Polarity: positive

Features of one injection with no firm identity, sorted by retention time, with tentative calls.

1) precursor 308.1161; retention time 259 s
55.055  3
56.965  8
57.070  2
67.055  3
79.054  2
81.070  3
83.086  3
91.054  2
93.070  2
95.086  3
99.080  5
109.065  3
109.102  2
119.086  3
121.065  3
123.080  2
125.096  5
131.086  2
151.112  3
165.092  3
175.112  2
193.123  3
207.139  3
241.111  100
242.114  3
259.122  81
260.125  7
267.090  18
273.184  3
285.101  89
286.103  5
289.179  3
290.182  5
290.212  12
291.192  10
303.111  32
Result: Reads as calcium adduct ion (CaC14H22NO4+).

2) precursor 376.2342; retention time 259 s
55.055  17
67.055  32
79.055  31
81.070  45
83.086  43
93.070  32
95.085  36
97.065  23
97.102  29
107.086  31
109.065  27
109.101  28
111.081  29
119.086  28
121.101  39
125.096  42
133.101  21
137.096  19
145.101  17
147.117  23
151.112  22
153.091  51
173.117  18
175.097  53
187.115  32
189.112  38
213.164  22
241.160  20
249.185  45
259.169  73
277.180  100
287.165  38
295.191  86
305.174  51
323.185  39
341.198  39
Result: Mass differences fit H2O + NH3 to 341.198. Low-mass fragments fit 147.117 C11H15+, 145.101 C11H13+, 133.101 C10H13+, 121.101 C9H13+, 119.086 C9H11+, 111.081 C7H11O+, 109.101 C8H13+, 107.086 C8H11+, 97.102 C7H13+, 95.085 C7H11+, 93.070 C7H9+, 83.086 C6H11+, 81.070 C6H9+, 79.055 C6H7+, 67.055 C5H7+, 55.055 C4H7+. Candidate ion formulas, none certain: C18H34NO7+ (score 0.41, explains 96%). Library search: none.

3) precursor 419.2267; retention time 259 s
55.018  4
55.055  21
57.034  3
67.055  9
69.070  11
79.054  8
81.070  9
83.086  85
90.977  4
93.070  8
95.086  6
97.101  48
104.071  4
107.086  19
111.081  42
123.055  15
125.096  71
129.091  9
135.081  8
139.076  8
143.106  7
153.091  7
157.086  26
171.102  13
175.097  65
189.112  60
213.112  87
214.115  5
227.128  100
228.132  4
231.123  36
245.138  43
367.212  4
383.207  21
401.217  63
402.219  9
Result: Ion formula probably C20H35O9+.
Assigned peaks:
- 401.217 C20H33O8+ loss of H2O
- 383.207 C20H31O7+ loss of 2 H2O
- 245.138 C12H21O5+
- 231.123 C11H19O5+
- 227.128 C12H19O4+
- 213.112 C11H17O4+
- 189.112 C9H17O4+
- 175.097 C8H15O4+
- 171.102 C9H15O3+
- 157.086 C8H13O3+
- 153.091 C9H13O2+
- 143.106 C8H15O2+
- 139.076 C8H11O2+
- 135.081 C9H11O+
- 129.091 C7H13O2+
- 125.096 C8H13O+
- 111.081 C7H11O+
- 107.086 C8H11+
- 97.101 C7H13+
- 95.086 C7H11+
- 93.070 C7H9+
- 83.086 C6H11+
- 81.070 C6H9+
- 79.054 C6H7+
- 69.070 C5H9+
- 67.055 C5H7+
- 55.055 C4H7+
